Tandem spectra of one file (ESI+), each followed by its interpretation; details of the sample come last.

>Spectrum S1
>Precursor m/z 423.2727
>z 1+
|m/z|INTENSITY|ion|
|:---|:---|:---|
|72.0814|222||
|81.0704|462|C6H9+|
|93.0704|238|C7H9+|
|95.0857|582|C7H11+|
|107.0858|480|C8H11+|
|109.1012|478|C8H13+|
|119.0856|273|C9H11+|
|121.1012|364|C9H13+|
|124.0397|244||
|133.1009|343|C10H13+|
|135.1167|476|C10H15+|
|145.1009|362|C11H13+|
|147.1167|293|C11H15+|
|149.1323|225|C11H17+|
|157.0860|254|C8H13O3+|
|157.1013|227|C12H13+|
|159.1165|374|C12H15+|
|161.1319|348|C12H17+|
|173.1320|430|C13H17+|
|187.1481|300|C14H19+|
|189.1637|206|C14H21+|
|199.1485|244|C15H19+|
|201.1635|225|C15H21+|
|203.1792|201|C15H23+|
|215.1792|258|C16H23+|
|225.1639|209|C17H21+|
|229.1951|456|C17H25+|
|233.1539|218|C15H21O2+|
|281.2249|308||
|323.2351|431||
|333.2216|327|C24H29O+ (H10O5 lost)|
|341.2462|534||
|345.2420|957|C22H33O3+ (C2H6O3 lost)|
|351.2316|660|C24H31O2+ (H8O4 lost)|
|369.2417|969|C24H33O3+ (3 H2O lost)|
|387.2516|999||
Assignment: Ion C24H39O6+, likely [M+H]+ of C24H38O6; structure open. (p = 0.88). Retention time: 12.0 min.

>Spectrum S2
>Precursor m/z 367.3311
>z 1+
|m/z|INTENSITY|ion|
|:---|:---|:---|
|70.0657|141|C4H8N+|
|72.0813|666|C4H10N+|
|81.0704|66|C6H9+|
|89.1077|76|C4H13N2+|
|95.0858|63|C7H11+|
|135.1166|43|C10H15+|
|332.2942|999|C22H38NO+ (H2O + NH3 lost)|
|349.3208|506|C22H41N2O+ (H2O lost)|
Assignment: Tentatively the lipid FA 18:2;O amide of putrescine (C22H42N2O2, [M+H]+). (p = 0.79). Retention time: 12.0 min.

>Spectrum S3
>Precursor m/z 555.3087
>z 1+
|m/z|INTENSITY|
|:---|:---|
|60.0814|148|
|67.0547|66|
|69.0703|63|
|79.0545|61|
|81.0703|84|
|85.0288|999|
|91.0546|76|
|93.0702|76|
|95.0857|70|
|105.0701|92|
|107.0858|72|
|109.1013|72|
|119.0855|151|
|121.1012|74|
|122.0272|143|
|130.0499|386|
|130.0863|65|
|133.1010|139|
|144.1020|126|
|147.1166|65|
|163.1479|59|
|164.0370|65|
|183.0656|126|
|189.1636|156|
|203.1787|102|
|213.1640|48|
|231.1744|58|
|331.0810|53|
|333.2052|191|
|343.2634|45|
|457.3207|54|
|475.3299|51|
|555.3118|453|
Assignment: Formula candidates: C28H47N2O7S+, score 0.58. If C28H47N2O7S+: main product ions: 343.2634 C23H35O2+, 333.2052 C20H29O4+, 231.1744 C16H23O+, 213.1640 C16H21+, 203.1787 C15H23+, 189.1636 C14H21+, 183.0656 C9H11O4+, 164.0370 C5H10NO3S+, 163.1479 C12H19+, 147.1166 C11H15+, 144.1020 C7H14NO2+, 133.1010 C10H13+, 130.0863 C6H12NO2+, 130.0499 C5H8NO3+, 122.0272 C3H8NO2S+, 121.1012 C9H13+, 119.0855 C9H11+, 109.1013 C8H13+, 107.0858 C8H11+, 105.0701 C8H9+, 95.0857 C7H11+, 93.0702 C7H9+, 91.0546 C7H7+, 85.0288 C4H5O2+, 81.0703 C6H9+, 79.0545 C6H7+, 69.0703 C5H9+, 67.0547 C5H7+, 60.0814 C3H10N+. Retention time: 12.0 min.

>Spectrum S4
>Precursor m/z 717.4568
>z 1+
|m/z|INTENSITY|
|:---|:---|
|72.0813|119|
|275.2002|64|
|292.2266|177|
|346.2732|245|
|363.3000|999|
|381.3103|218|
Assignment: Formula candidates: C33H71N2O10P2+, score 0.15; C42H61N4O6+, score 0.09. Retention time: 12.1 min.

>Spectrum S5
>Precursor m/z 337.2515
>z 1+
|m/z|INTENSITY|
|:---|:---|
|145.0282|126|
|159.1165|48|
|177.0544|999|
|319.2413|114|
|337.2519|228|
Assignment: Ion formula probably C24H33O+. May be an in-source fragment. Some main peaks are unassigned, so the spectrum may be mixed. Retention time: 12.0 min.

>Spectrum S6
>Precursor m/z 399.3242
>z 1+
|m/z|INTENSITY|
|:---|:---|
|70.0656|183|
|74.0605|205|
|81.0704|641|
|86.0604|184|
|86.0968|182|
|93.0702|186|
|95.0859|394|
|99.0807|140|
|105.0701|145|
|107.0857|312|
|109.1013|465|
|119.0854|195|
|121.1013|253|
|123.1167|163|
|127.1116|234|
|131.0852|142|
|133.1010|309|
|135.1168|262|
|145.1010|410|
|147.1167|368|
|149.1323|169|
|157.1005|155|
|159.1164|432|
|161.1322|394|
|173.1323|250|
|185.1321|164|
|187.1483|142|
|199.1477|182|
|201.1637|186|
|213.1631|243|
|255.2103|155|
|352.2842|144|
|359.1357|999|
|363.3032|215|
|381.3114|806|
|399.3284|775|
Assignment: Mass differences fit 2 H2O to 363.3032. Low-mass fragments fit 173.1323 C13H17+, 161.1322 C12H17+, 159.1164 C12H15+, 149.1323 C11H17+, 147.1167 C11H15+, 145.1010 C11H13+, 135.1168 C10H15+, 133.1010 C10H13+, 131.0852 C10H11+, 127.1116 C8H15O+, 123.1167 C9H15+, 121.1013 C9H13+, 119.0854 C9H11+, 109.1013 C8H13+, 107.0857 C8H11+, 105.0701 C8H9+, 99.0807 C6H11O+, 95.0859 C7H11+, 93.0702 C7H9+, 86.0968 C5H12N+, 86.0604 C4H8NO+, 74.0605 C3H8NO+. Commonly read as 86.0968 (leucine or isoleucine immonium), though other structures fit. Retention time: 12.1 min.

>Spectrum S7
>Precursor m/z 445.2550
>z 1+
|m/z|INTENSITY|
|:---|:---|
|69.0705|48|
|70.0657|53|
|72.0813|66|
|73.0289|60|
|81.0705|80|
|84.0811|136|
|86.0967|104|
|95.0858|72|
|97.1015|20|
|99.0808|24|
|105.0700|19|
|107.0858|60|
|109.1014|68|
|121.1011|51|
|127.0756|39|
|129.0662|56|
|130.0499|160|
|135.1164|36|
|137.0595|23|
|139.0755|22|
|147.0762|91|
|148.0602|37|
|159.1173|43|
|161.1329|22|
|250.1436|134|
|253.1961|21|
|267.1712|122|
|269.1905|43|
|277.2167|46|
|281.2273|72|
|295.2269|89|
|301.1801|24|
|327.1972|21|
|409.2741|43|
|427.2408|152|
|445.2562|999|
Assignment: Low-mass fragments fit 161.1329 C12H17+, 159.1173 C12H15+, 148.0602 C5H10NO4+, 147.0762 C5H11N2O3+, 139.0755 C8H11O2+, 135.1164 C10H15+, 130.0499 C5H8NO3+, 129.0662 C5H9N2O2+, 127.0756 C7H11O2+, 121.1011 C9H13+, 109.1014 C8H13+, 107.0858 C8H11+, 105.0700 C8H9+, 99.0808 C6H11O+, 97.1015 C7H13+, 95.0858 C7H11+, 86.0967 C5H12N+, 84.0811 C5H10N+. Commonly read as 86.0967 (leucine or isoleucine immonium), 84.0811 (lysine or pipecolate immonium), though other structures fit. Retention time: 12.0 min.

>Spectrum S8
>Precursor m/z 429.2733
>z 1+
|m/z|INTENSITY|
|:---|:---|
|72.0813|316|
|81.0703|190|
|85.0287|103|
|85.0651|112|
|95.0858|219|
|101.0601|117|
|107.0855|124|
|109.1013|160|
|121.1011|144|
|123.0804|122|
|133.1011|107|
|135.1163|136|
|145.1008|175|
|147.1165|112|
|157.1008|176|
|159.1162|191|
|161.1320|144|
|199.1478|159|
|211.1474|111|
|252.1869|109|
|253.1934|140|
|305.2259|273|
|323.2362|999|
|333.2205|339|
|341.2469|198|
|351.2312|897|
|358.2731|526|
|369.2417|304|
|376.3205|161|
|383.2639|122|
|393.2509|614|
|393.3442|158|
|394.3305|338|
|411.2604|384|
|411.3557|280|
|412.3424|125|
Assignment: Low-mass fragments fit 161.1320 C12H17+, 157.1008 C12H13+, 147.1165 C11H15+, 145.1008 C11H13+, 133.1011 C10H13+, 123.0804 C8H11O+, 121.1011 C9H13+, 109.1013 C8H13+, 107.0855 C8H11+, 101.0601 C5H9O2+, 95.0858 C7H11+, 85.0651 C5H9O+, 85.0287 C4H5O2+, 81.0703 C6H9+. Retention time: 12.1 min.

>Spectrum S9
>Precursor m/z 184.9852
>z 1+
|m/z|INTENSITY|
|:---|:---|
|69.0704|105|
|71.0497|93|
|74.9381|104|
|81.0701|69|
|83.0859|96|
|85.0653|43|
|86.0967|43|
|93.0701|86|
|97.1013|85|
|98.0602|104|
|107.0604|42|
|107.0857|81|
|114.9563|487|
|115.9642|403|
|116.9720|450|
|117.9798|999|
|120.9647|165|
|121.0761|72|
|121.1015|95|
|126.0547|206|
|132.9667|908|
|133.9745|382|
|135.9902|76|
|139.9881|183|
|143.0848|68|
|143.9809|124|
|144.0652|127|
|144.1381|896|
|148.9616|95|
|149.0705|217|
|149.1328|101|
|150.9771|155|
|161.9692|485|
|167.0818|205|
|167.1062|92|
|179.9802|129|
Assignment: Likely inorganic or metal-containing ion. (p = 0.80). Retention time: 12.0 min.

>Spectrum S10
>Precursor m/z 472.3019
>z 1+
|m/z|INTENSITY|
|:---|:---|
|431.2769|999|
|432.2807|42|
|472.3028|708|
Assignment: Formula candidates: C21H47NO8P+, score 0.26. Retention time: 12.0 min.

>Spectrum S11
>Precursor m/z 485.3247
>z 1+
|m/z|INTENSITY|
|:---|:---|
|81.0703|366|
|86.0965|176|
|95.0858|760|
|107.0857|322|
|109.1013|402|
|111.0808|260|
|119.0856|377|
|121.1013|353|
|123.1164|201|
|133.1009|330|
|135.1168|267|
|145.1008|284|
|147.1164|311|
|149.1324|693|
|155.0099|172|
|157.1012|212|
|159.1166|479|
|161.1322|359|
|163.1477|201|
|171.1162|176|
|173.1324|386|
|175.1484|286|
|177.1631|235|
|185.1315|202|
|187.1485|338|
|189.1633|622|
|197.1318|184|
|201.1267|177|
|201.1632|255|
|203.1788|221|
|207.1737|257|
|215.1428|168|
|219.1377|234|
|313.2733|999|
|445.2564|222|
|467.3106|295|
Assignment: Low-mass fragments fit 173.1324 C13H17+, 163.1477 C12H19+, 161.1322 C12H17+, 159.1166 C12H15+, 157.1012 C12H13+, 149.1324 C11H17+, 147.1164 C11H15+, 145.1008 C11H13+, 135.1168 C10H15+, 133.1009 C10H13+, 123.1164 C9H15+, 121.1013 C9H13+, 119.0856 C9H11+, 111.0808 C7H11O+, 109.1013 C8H13+, 107.0857 C8H11+, 95.0858 C7H11+, 86.0965 C5H12N+, 81.0703 C6H9+. Commonly read as 86.0965 (leucine or isoleucine immonium), though other structures fit. Retention time: 12.0 min.

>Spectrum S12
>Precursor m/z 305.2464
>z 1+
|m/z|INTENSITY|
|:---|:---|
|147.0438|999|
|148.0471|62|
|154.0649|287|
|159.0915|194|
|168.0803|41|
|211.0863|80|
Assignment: Formula candidates: C20H33O2+, score 0.39. Retention time: 12.1 min.

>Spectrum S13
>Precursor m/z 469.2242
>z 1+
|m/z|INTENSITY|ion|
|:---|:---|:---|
|69.0703|96|C5H9+|
|75.0268|194|C3H7S+|
|81.0704|167|C6H9+|
|92.0533|89||
|93.0702|70|C7H9+|
|95.0494|80|C6H7O+|
|95.0858|194|C7H11+|
|98.9844|115||
|101.0601|82|C5H9O2+|
|105.0700|91|C8H9+|
|107.0858|118|C8H11+|
|109.1013|177|C8H13+|
|119.0858|76|C9H11+|
|121.1013|134|C9H13+|
|131.0855|76|C10H11+|
|133.1012|89|C10H13+|
|135.1171|76|C10H15+|
|145.1011|173|C11H13+|
|147.1167|86|C11H15+|
|155.0101|118||
|157.1009|85|C12H13+|
|159.1166|242|C12H15+|
|173.1321|95|C13H17+|
|187.1476|75|C14H19+|
|197.1323|950|C15H17+|
|199.1485|88|C15H19+|
|201.1636|77|C15H21+|
|211.1474|73|C16H19+|
|215.1427|449|C15H19O+|
|223.1470|71||
|241.1578|108|C17H21O+|
|259.1695|165|C17H23O2+|
|353.2468|774||
|371.2573|999|C24H35O3+ (H2O4S lost)|
|427.2448|170||
|428.2477|149||
Assignment: Ion formula probably C24H37O7S+. Likely class: Steroids and steroid derivatives. (p = 0.89). Retention time: 12.1 min.

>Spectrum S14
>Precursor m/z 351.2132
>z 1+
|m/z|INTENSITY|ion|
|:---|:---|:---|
|55.0548|10|C4H7+|
|67.0547|9|C5H7+|
|72.0811|10||
|81.0700|27|C6H9+|
|93.0702|9|C7H9+|
|95.0854|24|C7H11+|
|107.0854|9|C8H11+|
|109.0646|8|C7H9O+|
|109.1008|19|C8H13+|
|111.0419|57|C4H8NaO2+|
|119.0851|11|C9H11+|
|121.1008|22|C9H13+|
|123.0800|22|C8H11O+|
|123.1162|11|C9H15+|
|145.1005|9|C11H13+|
|157.1010|22|C12H13+|
|159.1164|10|C12H15+|
|171.1160|24|C13H15+|
|177.0537|35||
|183.1167|10|C14H15+|
|197.1320|10|C15H17+|
|199.1469|11||
|209.1320|134|C16H17+|
|219.1741|9|C15H23O+|
|227.1427|124|C16H19O+|
|241.1579|10|C17H21O+|
|245.1510|65|C14H22NaO2+|
|293.1890|10||
|295.2030|25||
|305.2253|10||
|307.2055|69||
|308.0654|23||
|315.2125|14||
|323.0882|20||
|333.2142|86||
|351.2122|999|C18H32NaO5+ precursor|
Assignment: Ion formula probably C18H32NaO5+. The call may need more than this one scan. (p = 0.59). Retention time: 12.0 min.

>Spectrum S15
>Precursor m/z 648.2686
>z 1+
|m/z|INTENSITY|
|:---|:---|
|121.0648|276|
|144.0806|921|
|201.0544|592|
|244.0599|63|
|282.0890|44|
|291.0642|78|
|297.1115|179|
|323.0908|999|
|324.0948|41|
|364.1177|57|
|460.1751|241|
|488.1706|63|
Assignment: Low-mass fragments fit 144.0806 C10H10N+, 121.0648 C8H9O+. Retention time: 12.0 min.

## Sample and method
Source: Mus musculus
Run details: treatment: high-fat diet
Project: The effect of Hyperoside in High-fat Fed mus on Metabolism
